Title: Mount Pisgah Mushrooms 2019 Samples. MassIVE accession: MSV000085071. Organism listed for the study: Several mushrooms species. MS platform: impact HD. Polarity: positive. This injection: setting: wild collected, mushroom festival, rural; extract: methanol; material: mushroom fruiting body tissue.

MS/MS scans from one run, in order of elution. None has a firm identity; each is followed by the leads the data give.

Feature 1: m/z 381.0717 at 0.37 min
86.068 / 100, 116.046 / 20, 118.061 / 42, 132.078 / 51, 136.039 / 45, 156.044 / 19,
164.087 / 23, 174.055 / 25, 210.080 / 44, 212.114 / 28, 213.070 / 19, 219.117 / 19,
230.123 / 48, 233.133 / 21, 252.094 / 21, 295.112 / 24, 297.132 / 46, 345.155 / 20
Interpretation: Reads as inorganic or metal-containing ion. This scan alone may not settle the call.

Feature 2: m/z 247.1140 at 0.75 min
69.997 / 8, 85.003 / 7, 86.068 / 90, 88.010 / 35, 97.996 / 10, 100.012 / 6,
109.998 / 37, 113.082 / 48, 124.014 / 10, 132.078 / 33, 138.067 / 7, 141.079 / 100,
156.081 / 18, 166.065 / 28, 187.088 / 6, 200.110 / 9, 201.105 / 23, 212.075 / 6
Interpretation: Small ions: 113.082 C4H9N4+.

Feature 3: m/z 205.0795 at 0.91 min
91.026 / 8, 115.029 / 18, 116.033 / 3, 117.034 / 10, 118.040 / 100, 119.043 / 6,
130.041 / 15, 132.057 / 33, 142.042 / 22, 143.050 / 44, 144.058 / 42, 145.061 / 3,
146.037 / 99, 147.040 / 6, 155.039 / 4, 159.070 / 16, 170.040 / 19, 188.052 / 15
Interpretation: Losses from the precursor: NH3 to 188.052.

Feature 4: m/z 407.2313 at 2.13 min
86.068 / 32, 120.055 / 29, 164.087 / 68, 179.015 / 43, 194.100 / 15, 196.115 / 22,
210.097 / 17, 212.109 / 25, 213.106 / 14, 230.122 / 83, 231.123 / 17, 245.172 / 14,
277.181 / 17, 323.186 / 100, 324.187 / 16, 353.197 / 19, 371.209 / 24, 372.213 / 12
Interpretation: Losses from the precursor: 2 H2O to 371.209. Small ions: 120.055 C6H6N3+.

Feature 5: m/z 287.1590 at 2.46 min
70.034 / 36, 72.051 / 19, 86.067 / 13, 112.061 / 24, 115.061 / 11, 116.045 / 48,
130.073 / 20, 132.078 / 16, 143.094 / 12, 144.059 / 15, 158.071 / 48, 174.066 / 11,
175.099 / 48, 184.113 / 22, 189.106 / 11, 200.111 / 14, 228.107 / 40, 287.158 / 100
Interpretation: Small ions: 158.071 C9H8N3+.

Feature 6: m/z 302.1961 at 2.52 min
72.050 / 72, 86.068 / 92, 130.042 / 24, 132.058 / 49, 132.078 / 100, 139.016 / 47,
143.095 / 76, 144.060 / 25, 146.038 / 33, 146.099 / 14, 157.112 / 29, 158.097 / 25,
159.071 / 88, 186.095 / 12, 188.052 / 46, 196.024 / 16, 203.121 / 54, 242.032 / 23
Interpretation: Small ions: 158.097 C11H12N+.

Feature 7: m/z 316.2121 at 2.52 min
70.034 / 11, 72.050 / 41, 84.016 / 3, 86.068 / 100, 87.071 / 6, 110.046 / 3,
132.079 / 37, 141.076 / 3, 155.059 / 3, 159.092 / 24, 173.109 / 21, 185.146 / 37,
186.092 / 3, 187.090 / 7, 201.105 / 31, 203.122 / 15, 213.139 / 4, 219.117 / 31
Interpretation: Tentative composition C16H30NO5+. This scan alone may not settle the call. Much of the strong signal is not assigned to this ion.

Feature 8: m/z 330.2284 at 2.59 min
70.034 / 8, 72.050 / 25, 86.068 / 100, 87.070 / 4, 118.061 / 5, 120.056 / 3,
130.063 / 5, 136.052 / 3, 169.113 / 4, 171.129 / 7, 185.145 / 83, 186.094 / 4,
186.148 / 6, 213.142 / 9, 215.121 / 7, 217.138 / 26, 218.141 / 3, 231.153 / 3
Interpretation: Tentative composition C17H32NO5+. This scan alone may not settle the call. Much of the strong signal is not assigned to this ion.

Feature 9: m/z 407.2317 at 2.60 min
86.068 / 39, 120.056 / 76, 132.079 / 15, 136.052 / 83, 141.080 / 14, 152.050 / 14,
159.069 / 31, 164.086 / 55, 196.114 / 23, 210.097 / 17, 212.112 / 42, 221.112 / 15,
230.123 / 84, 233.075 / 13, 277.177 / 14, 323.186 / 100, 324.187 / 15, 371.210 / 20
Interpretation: Losses from the precursor: 2 H2O to 371.210. Small ions: 120.056 C6H6N3+.

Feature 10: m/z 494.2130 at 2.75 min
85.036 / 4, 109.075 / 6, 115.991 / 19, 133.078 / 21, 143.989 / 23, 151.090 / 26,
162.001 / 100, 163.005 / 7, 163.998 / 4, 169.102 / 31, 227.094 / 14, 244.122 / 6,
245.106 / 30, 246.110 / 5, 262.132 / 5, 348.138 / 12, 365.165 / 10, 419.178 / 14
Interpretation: Losses from the precursor: C2H5NO2 to 419.178. Small ions: 169.102 C13H13+.

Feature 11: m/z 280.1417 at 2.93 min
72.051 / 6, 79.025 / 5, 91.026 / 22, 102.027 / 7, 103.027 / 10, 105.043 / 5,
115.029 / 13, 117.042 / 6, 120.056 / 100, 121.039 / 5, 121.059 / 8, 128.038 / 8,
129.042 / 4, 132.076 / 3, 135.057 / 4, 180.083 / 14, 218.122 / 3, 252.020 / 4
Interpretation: Tentative formulas, best first: C12H18N5O3+ (65% of fragment height). Small ions: 120.056 C6H6N3+.

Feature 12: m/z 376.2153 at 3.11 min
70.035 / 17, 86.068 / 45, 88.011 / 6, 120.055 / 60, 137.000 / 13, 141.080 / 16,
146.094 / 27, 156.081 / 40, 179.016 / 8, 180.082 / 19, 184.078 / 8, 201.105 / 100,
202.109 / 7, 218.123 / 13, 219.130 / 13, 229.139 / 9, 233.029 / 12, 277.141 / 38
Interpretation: Small ions: 156.081 C11H10N+, 120.055 C6H6N3+.

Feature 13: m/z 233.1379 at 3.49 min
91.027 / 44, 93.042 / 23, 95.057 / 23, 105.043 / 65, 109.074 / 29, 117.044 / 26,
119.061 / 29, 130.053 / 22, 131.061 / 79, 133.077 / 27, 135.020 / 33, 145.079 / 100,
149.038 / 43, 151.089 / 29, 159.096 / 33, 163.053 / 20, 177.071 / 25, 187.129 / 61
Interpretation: Small ions: 119.061 C7H7N2+, 117.044 C7H5N2+.

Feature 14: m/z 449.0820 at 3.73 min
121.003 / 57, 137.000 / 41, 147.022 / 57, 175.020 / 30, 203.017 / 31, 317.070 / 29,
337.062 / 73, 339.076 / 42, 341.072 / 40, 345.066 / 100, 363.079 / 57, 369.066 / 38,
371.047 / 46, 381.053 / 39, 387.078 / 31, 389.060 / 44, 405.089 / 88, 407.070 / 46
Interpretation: Losses from the precursor: C2H2O to 407.070, C2H4O2 to 389.060.

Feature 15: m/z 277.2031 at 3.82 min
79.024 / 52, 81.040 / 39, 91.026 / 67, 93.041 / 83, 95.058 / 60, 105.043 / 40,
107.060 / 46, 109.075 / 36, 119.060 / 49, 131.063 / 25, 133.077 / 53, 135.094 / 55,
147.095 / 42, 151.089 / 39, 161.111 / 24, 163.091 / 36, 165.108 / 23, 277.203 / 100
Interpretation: Small ions: 119.060 C7H7N2+, 109.075 C6H9N2+, 107.060 C6H7N2+.

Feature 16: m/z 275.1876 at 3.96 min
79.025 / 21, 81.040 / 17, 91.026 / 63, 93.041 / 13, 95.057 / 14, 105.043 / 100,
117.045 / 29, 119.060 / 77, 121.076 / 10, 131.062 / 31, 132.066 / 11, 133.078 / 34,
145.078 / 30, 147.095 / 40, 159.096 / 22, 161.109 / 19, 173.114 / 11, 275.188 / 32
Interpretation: Small ions: 121.076 C7H9N2+, 119.060 C7H7N2+.

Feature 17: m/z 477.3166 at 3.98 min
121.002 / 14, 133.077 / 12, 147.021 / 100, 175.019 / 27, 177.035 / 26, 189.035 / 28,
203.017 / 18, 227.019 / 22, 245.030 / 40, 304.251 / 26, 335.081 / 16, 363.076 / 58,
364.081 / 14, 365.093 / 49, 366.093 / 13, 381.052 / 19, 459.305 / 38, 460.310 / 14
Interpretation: Losses from the precursor: H2O to 459.305.

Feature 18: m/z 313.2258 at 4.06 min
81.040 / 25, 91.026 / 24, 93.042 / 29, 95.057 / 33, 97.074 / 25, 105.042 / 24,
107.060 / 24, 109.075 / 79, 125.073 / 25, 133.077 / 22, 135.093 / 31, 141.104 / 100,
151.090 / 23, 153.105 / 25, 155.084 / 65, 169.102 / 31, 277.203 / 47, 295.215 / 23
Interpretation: Losses from the precursor: H2O to 295.215. Small ions: 107.060 C6H7N2+.

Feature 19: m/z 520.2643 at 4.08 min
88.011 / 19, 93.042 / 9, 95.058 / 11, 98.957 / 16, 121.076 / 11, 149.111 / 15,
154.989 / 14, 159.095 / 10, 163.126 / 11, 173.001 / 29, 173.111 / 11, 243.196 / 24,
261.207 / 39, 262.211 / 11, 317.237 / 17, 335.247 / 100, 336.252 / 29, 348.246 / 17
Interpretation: Small ions: 121.076 C7H9N2+.

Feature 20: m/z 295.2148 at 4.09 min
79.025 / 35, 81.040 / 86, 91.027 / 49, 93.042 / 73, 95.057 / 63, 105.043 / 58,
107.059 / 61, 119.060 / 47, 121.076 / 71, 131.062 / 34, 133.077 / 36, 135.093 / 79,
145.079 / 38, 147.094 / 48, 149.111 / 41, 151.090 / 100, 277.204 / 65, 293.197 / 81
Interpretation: Losses from the precursor: H2O to 277.204. Small ions: 121.076 C7H9N2+, 119.060 C7H7N2+.

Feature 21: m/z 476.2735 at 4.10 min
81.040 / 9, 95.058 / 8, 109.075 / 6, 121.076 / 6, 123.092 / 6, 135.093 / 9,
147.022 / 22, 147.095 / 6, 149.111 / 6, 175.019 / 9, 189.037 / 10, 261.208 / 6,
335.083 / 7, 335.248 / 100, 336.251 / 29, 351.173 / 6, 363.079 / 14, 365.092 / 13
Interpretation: Small ions: 123.092 C7H11N2+, 121.076 C7H9N2+, 109.075 C6H9N2+.

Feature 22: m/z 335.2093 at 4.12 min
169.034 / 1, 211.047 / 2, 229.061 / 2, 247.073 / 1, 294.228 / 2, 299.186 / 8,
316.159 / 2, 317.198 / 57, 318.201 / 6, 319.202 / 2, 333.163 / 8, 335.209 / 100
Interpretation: Tentative formulas, best first: C17H27N4O3+ (40% of fragment height). Losses from the precursor: H2O to 317.198.

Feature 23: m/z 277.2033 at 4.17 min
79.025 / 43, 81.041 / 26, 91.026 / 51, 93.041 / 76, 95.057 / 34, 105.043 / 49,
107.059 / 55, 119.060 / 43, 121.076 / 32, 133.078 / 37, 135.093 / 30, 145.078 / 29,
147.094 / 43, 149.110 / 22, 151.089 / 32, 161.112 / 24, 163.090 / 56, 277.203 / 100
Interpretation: Small ions: 121.076 C7H9N2+, 119.060 C7H7N2+.

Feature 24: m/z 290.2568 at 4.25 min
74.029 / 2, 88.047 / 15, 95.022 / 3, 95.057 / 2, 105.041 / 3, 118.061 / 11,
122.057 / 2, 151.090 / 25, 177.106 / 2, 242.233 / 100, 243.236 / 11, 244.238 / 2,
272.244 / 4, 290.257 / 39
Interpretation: Unknown.

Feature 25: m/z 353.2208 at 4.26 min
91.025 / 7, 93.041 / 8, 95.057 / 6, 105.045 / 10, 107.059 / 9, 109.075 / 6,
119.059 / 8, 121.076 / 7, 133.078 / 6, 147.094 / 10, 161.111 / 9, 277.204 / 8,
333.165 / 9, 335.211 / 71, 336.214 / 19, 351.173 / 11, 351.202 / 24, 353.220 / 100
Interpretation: Tentative composition C20H30N2NaO2+. This scan alone may not settle the call.
Peaks: m/z 105.045 C6H5N2+; m/z 107.059 C6H7N2+; m/z 109.075 C6H9N2+; m/z 119.059 C7H7N2+; m/z 121.076 C7H9N2+; m/z 277.204 C17H27NO2+•; m/z 335.211 C20H28N2NaO+ loss of H2O; m/z 353.220 C20H30N2NaO2+ (precursor)
